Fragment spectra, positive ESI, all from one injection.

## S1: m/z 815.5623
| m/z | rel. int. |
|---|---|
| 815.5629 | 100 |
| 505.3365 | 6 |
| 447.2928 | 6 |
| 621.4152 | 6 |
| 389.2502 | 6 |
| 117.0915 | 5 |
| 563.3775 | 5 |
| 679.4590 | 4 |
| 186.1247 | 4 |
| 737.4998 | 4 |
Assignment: Ion formula probably C46H81NaO8P+. Another ion of the same compound would help confirm this. Observed at 587 s.

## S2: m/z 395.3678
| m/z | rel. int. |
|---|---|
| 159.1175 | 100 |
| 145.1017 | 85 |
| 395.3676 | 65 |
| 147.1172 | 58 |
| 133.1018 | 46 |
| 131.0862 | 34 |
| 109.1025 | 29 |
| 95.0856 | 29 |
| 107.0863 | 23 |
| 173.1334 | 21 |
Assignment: Ion formula probably C29H47+. Likely class: Steroids and steroid derivatives. (p = 0.88). Observed at 556 s.
Structure candidates, most likely first: Ikshusterol, CCC(CCC(C)C1CCC2C3C(O)C=C4CC(O)CCC4(C)C3CCC12C)C(C)C as [M+H-2H2O]+ (0.19) | Stigmast-4-ene-3,6-diol, CCC(CCC(C)C1CCC2C3CC(O)C4=CC(O)CCC4(C)C3CCC12C)C(C)C as [M+H-2H2O]+ (0.04) | CCC(CCC(C)C1CCC2C3C=CC4=CC=CCC4(C)C3CCC12C)C(C)C as [M+H]+ (0.04) | not listed (0.73)
Peak formulas, by exact mass: m/z 395.3676 C29H47+ (precursor) | m/z 173.1334 C13H17+ | m/z 159.1175 C12H15+ | m/z 147.1172 C11H15+ | m/z 145.1017 C11H13+ | m/z 133.1018 C10H13+ | m/z 131.0862 C10H11+ | m/z 109.1025 C8H13+ | m/z 107.0863 C8H11+ | m/z 95.0856 C7H11+

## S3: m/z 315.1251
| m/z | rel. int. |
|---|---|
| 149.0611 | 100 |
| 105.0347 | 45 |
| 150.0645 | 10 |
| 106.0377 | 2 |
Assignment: Likely Diethylene glycol dibenzoate, O=C(OCCOCCOC(=O)c1ccccc1)c1ccccc1 or a close isomer (C18H18O5, [M+H]+). (p = 0.89). Observed at 523 s.
Structure candidates for C18H18O5 [M+H]+, most likely first: Diethylene glycol dibenzoate, O=C(OCCOCCOC(=O)c1ccccc1)c1ccccc1 (0.45) | not listed (0.55)
Peak formulas, by exact mass: m/z 149.0611 C9H9O2+ | m/z 105.0347 C7H5O+

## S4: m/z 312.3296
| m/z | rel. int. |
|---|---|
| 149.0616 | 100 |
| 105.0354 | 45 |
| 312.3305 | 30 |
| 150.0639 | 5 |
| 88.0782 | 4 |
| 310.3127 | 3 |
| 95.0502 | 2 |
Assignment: Composition C20H42NO+; not identified further. This scan alone may not settle the call. Some main peaks are unassigned, so the spectrum may be mixed. Observed at 534 s.

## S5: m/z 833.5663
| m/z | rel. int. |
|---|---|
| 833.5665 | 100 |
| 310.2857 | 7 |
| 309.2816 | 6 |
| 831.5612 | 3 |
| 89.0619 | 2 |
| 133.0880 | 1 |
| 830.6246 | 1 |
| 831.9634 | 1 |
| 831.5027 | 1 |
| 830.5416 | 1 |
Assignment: Likely formula C42H82O14 ([M+Na]+, ion C42H82NaO14+). Another ion of the same compound would help confirm this. (p = 0.75). Observed at 505 s.
Peak formulas, by exact mass: m/z 833.5665 C42H82NaO14+ (precursor) | m/z 309.2816 C20H37O2+ | m/z 133.0880 C6H13O3+

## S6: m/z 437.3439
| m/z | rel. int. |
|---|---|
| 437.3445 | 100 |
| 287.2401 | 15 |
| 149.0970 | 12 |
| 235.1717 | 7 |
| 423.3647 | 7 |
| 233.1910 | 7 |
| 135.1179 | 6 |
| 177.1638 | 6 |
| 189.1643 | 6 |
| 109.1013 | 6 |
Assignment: Composition C30H45O2+; not identified further. Likely class: Prenol lipids. This scan alone may not settle the call. (p = 0.98). Observed at 536 s.
Structure candidates for C30H44O2 [M+H]+, most likely first: CC1CCC2(C)CCC3(C)C(=CC(=O)C4C5(C)C=CC(=O)C(C)(C)C5CCC43C)C2C1C (in silico) (0.05) | CC1(C)CCC2(C)CCC3(C)C(=CC(=O)C4C5(C)C=CC(=O)C(C)(C)C5CCC43C)C2C1 (in silico) (0.05) | not listed (0.90)
Peak formulas, by exact mass: m/z 437.3445 C30H45O2+ (precursor) | m/z 287.2401 C20H31O+ | m/z 235.1717 C15H23O2+ | m/z 233.1910 C16H25O+ | m/z 189.1643 C14H21+ | m/z 177.1638 C13H21+ | m/z 149.0970 C10H13O+ | m/z 135.1179 C10H15+ | m/z 109.1013 C8H13+

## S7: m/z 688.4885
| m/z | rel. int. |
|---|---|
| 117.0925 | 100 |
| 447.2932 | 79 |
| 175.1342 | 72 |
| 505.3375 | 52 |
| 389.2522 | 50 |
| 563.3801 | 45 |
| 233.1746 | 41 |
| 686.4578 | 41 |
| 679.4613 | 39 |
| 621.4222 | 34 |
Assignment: No confident formula. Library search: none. Observed at 540 s.

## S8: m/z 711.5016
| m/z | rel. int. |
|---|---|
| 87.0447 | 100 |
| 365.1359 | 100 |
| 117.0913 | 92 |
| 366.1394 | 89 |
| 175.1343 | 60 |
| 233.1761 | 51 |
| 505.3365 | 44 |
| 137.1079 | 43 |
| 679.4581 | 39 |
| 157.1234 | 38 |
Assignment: Fragments with one fitting formula: 87.0447 C4H7O2+. No confident formula. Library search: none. Observed at 563 s.

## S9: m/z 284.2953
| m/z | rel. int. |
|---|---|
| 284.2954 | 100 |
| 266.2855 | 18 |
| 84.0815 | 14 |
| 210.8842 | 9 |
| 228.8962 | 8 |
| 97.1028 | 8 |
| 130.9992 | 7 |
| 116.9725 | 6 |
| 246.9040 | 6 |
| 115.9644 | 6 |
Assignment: Likely formula C18H37NO ([M+H]+, ion C18H38NO+). Observed at 557 s.

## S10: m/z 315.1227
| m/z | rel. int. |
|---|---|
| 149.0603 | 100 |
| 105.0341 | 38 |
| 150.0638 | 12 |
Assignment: Likely Diethylene glycol dibenzoate, O=C(OCCOCCOC(=O)c1ccccc1)c1ccccc1 or a close isomer (C18H18O5, [M+H]+). (p = 0.89). Observed at 560 s.
Structure candidates for C18H18O5 [M+H]+, most likely first: Diethylene glycol dibenzoate, O=C(OCCOCCOC(=O)c1ccccc1)c1ccccc1 (0.42) | not listed (0.58)
Peak formulas, by exact mass: m/z 149.0603 C9H9O2+ | m/z 105.0341 C7H5O+

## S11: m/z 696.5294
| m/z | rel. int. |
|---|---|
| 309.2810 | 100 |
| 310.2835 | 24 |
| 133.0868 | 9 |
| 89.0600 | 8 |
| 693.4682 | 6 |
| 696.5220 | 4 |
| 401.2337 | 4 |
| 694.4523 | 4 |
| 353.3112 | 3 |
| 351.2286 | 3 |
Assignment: [M+NH4]+ of C36H70O11; a weak lead is CCCCCCCCC=CCCCCCCCC(=O)OCCOCCOCCOCCOCCOCCOCCOCCOCCO or something close to it. (p = 0.55). Observed at 510 s.
Structure candidates for C36H70O11 [M+NH4]+, most likely first: CCCCCCCCC=CCCCCCCCC(=O)OCCOCCOCCOCCOCCOCCOCCOCCOCCO (0.55) | not listed (0.45)
Peak formulas, by exact mass: m/z 696.5220 C36H74NO11+ (precursor) | m/z 309.2810 C20H37O2+ | m/z 133.0868 C6H13O3+ | m/z 89.0600 C4H9O2+

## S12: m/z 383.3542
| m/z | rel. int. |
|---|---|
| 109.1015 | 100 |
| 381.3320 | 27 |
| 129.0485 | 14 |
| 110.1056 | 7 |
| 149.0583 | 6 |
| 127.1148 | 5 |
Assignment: Likely formula C24H46O3 ([M+H]+, ion C24H47O3+). This scan alone may not settle the call. (p = 0.92). Observed at 521 s.
Peak formulas, by exact mass: m/z 109.1015 C8H13+

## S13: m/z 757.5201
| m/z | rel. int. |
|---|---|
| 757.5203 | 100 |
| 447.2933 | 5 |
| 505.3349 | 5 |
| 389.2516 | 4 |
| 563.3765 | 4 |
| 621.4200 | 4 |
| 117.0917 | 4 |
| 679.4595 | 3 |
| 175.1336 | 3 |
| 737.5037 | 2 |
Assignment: Ion formula probably C42H75N2NaO6P+. Another ion of the same compound would help confirm this. (p = 0.78). Observed at 568 s.
Peak formulas, by exact mass: m/z 757.5203 C42H75N2NaO6P+ (precursor) | m/z 447.2933 C20H45N2NaO5P+ | m/z 175.1336 C9H19O3+ | m/z 117.0917 C6H13O2+

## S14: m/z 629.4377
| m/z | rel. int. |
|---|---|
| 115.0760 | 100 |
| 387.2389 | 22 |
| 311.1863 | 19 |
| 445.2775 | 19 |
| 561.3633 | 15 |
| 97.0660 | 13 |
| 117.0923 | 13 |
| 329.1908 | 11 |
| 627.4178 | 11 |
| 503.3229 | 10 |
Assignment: Ion formula probably C36H62NaO7+. This scan alone may not settle the call. (p = 0.71). Observed at 523 s.
Peak formulas, by exact mass: m/z 117.0923 C6H13O2+ | m/z 115.0760 C6H11O2+ | m/z 97.0660 C6H9O+

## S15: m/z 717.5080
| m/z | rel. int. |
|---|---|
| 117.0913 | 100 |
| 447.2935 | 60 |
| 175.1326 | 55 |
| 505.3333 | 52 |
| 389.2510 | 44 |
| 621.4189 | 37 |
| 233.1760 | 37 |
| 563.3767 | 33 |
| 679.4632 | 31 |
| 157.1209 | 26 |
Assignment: Formula candidates: C39H74O9P+ (score 0.41, explains 93%). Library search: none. Observed at 552 s.

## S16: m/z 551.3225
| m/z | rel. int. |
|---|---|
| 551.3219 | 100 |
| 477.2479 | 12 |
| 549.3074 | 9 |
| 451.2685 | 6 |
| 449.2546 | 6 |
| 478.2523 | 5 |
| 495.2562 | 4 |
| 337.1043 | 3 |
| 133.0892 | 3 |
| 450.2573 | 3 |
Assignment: Ion formula probably C33H44FN2O4+. This scan alone may not settle the call. (p = 0.71). Observed at 506 s.
Structure candidates for C33H43FN2O4 [M+H]+, most likely first: Cc1nc2c(cc(C3CCC(C)(C)CC3)n2C)c(-c2cc(F)c3c(c2C)CCCO3)c1C(OC(C)(C)C)C(=O)O (0.27) | not listed (0.73)
Peak formulas, by exact mass: m/z 477.2479 C30H34FO4+ (C3H10N2 lost)

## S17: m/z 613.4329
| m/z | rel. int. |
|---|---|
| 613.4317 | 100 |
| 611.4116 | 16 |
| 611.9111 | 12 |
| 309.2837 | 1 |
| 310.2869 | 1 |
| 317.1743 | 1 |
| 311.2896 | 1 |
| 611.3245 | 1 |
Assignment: Ion formula probably C32H62NaO9+. Another ion of the same compound would help confirm this. Observed at 511 s.

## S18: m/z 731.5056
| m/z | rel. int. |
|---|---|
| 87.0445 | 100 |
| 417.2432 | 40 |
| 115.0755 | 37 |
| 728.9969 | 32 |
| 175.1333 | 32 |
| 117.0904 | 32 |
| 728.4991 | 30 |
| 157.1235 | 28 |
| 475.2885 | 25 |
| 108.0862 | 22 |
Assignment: Fragments with one fitting formula: 87.0445 C4H7O2+. No confident formula. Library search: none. Observed at 573 s.

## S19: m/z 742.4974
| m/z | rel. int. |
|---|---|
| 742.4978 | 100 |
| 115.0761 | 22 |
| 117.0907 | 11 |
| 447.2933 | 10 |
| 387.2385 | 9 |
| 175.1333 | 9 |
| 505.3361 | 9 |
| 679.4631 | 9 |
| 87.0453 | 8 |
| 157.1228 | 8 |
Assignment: Fragments with one fitting formula: 87.0453 C4H7O2+. Formula candidates: C40H73NO9P+ (score 0.10, explains 96%). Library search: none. Observed at 572 s.

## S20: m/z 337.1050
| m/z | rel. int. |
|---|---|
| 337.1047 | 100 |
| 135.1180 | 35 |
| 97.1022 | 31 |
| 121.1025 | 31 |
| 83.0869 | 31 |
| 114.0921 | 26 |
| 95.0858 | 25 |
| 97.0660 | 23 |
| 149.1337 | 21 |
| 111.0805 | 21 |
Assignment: Ion formula probably C18H18NaO5+. This scan alone may not settle the call. (p = 0.83). Observed at 553 s.
Peak formulas, by exact mass: m/z 337.1047 C18H18NaO5+ (precursor) | m/z 135.1180 C10H15+ | m/z 121.1025 C9H13+ | m/z 111.0805 C7H11O+ | m/z 97.1022 C7H13+ | m/z 97.0660 C6H9O+ | m/z 95.0858 C7H11+ | m/z 83.0869 C6H11+

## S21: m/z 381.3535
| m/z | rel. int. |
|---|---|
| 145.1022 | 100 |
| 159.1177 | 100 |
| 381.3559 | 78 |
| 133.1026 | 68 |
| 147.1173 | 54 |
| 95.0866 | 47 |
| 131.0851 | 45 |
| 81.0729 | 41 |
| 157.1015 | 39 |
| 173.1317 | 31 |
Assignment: Likely formula C28H48O2 ([M+H-2H2O]+, ion C28H45+). (p = 0.71). Observed at 539 s.
Peak formulas, by exact mass: m/z 381.3559 C28H45+ (precursor) | m/z 173.1317 C13H17+ | m/z 159.1177 C12H15+ | m/z 157.1015 C12H13+ | m/z 147.1173 C11H15+ | m/z 145.1022 C11H13+ | m/z 133.1026 C10H13+ | m/z 131.0851 C10H11+ | m/z 95.0866 C7H11+

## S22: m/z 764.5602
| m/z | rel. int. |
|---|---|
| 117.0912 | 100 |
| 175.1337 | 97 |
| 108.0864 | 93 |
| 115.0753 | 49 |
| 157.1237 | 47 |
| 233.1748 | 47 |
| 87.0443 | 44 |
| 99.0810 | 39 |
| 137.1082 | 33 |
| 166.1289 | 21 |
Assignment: Ion formula probably C44H79NO7P+. This scan alone may not settle the call. (p = 0.75). Observed at 578 s.
Peak formulas, by exact mass: m/z 233.1748 C12H25O4+ | m/z 175.1337 C9H19O3+ | m/z 157.1237 C9H17O2+ | m/z 117.0912 C6H13O2+ | m/z 115.0753 C6H11O2+ | m/z 99.0810 C6H11O+ | m/z 87.0443 C4H7O2+

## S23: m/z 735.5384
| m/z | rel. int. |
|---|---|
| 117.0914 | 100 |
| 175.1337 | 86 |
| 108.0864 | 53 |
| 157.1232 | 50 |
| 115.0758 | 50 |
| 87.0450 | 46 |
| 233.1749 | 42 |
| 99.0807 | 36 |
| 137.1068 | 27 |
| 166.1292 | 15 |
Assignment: Ion formula probably C42H76N2O6P+. This scan alone may not settle the call. (p = 0.81). Observed at 568 s.
Peak formulas, by exact mass: m/z 175.1337 C9H19O3+ | m/z 157.1232 C9H17O2+ | m/z 137.1068 C8H13N2+ | m/z 117.0914 C6H13O2+ | m/z 115.0758 C6H11O2+ | m/z 99.0807 C6H11O+ | m/z 87.0450 C4H7O2+

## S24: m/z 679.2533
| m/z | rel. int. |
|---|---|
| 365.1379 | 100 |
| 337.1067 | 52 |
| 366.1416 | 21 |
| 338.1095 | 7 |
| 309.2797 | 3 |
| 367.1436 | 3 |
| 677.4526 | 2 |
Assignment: Formula candidates: C40H39O10+ (score 0.13, explains 87%). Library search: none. Observed at 513 s.

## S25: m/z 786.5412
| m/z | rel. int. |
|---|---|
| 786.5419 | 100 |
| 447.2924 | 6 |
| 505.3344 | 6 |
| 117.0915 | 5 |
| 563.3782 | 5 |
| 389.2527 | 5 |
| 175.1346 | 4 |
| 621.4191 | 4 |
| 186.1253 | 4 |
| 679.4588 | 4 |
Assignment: Probably PC O-36:6, C44H78NO7P, as [M+Na]+. Another ion of the same compound would help confirm this. (p = 0.75). Observed at 576 s.
Peak formulas, by exact mass: m/z 786.5419 C44H78NNaO7P+ (precursor) | m/z 186.1253 C11H17NNa+ | m/z 175.1346 C9H19O3+ | m/z 117.0915 C6H13O2+

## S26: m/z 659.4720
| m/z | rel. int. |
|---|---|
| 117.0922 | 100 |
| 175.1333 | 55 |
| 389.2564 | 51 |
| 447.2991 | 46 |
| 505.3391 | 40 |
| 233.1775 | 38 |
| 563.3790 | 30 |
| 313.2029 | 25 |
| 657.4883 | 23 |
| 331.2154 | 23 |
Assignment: No confident formula. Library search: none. Observed at 527 s.

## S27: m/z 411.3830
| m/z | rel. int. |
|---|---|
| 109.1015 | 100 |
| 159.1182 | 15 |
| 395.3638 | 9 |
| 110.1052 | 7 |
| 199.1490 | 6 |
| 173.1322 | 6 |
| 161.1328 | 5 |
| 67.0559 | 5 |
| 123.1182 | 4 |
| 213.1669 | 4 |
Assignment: Likely formula C26H50O3 ([M+H]+, ion C26H51O3+). This scan alone may not settle the call. (p = 0.86). Observed at 557 s.
Peak formulas, by exact mass: m/z 173.1322 C13H17+ | m/z 161.1328 C12H17+ | m/z 159.1182 C12H15+ | m/z 123.1182 C9H15+ | m/z 109.1015 C8H13+ | m/z 67.0559 C5H7+

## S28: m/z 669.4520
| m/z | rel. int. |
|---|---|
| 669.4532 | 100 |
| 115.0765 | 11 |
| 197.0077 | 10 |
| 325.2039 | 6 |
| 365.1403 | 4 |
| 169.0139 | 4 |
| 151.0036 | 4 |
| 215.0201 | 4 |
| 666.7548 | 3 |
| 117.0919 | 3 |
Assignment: Formula candidates: C37H66O8P+ (score 0.23, explains 79%). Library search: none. Observed at 537 s.

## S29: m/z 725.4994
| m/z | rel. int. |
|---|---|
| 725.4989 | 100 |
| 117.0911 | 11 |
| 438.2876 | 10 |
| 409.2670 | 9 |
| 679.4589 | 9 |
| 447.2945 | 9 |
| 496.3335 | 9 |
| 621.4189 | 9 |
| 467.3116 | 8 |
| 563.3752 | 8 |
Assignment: Losses from the precursor: C2H6O to 679.4589. No confident formula. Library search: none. Observed at 577 s.

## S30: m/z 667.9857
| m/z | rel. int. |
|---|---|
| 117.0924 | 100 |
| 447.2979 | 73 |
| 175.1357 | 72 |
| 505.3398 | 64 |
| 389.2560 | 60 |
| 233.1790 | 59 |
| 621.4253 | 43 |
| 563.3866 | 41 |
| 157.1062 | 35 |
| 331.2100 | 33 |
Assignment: No confident formula. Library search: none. Observed at 529 s.

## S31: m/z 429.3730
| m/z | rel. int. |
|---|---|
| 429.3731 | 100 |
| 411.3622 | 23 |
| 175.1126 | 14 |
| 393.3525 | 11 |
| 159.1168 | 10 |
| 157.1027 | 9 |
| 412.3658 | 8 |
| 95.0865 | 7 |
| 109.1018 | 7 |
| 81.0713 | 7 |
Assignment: [M+H]+ of C29H48O2; a weak lead is CCC(CCC(C)C1CCC2C3C(=O)C=C4CC(O)CCC4(C)C3CCC12C)C(C)C or something close to it. Likely class: Steroids and steroid derivatives. (p = 0.51). Observed at 566 s.
Structure candidates for C29H48O2 [M+H]+, most likely first: CCC(CCC(C)C1CCC2C3C(=O)C=C4CC(O)CCC4(C)C3CCC12C)C(C)C (0.24) | 6alpha-hydroxystigmast-4-en-3-one, CCC(CCC(C)C1CCC2C3CC(O)C4=CC(=O)CCC4(C)C3CCC12C)C(C)C (0.10) | CCC(CCC(C)C1CCC2C3C(C=O)=C4CC(O)CCC4(C)C3CCC12C)C(C)C (0.05) | not listed (0.61)
Peak formulas, by exact mass: m/z 429.3731 C29H49O2+ (precursor) | m/z 411.3622 C29H47O+ (H2O lost) | m/z 393.3525 C29H45+ (2 H2O lost) | m/z 175.1126 C12H15O+ | m/z 159.1168 C12H15+ | m/z 157.1027 C12H13+ | m/z 109.1018 C8H13+ | m/z 95.0865 C7H11+ | m/z 81.0713 C6H9+

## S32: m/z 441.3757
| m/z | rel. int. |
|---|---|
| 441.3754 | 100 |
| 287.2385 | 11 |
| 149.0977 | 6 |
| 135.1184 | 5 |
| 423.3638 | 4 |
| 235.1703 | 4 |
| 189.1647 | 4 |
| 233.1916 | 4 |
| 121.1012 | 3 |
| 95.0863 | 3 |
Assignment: Ion formula probably C30H49O2+. This scan alone may not settle the call. (p = 0.72). Observed at 537 s.
Structure candidates for C30H48O2 [M+H]+, most likely first: 11-oxo-alpha-amyrin, CC1CCC2(C)CCC3(C)C(=CC(=O)C4C5(C)CCC(O)C(C)(C)C5CCC43C)C2C1C (0.12) | not listed (0.88)
Peak formulas, by exact mass: m/z 441.3754 C30H49O2+ (precursor) | m/z 423.3638 C30H47O+ (H2O lost) | m/z 287.2385 C20H31O+ | m/z 235.1703 C15H23O2+ | m/z 233.1916 C16H25O+ | m/z 189.1647 C14H21+ | m/z 149.0977 C10H13O+ | m/z 135.1184 C10H15+ | m/z 121.1012 C9H13+ | m/z 95.0863 C7H11+

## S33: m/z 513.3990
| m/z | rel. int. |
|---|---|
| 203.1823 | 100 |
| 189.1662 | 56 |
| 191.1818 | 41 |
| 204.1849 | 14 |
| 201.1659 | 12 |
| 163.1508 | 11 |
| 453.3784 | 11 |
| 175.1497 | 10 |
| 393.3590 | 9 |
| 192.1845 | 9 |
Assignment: Ion formula probably C33H53O4+. Likely class: Prenol lipids. (p = 0.78). Observed at 532 s.
Peak formulas, by exact mass: m/z 453.3784 C31H49O2+ (C2H4O2 lost) | m/z 201.1659 C15H21+ | m/z 191.1818 C14H23+ | m/z 189.1662 C14H21+ | m/z 175.1497 C13H19+

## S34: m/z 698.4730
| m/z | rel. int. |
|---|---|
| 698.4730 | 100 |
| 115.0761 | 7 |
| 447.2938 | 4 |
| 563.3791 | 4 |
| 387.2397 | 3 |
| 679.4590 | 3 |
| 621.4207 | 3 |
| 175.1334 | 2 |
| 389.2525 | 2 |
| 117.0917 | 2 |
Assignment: Likely formula C38H68NO8P ([M+H]+, ion C38H69NO8P+). This scan alone may not settle the call. (p = 0.73). Observed at 549 s.
Peak formulas, by exact mass: m/z 698.4730 C38H69NO8P+ (precursor) | m/z 175.1334 C9H19O3+ | m/z 117.0917 C6H13O2+ | m/z 115.0761 C6H11O2+

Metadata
Organism or sample type: Homo sapiens
Instrument: maXis
Study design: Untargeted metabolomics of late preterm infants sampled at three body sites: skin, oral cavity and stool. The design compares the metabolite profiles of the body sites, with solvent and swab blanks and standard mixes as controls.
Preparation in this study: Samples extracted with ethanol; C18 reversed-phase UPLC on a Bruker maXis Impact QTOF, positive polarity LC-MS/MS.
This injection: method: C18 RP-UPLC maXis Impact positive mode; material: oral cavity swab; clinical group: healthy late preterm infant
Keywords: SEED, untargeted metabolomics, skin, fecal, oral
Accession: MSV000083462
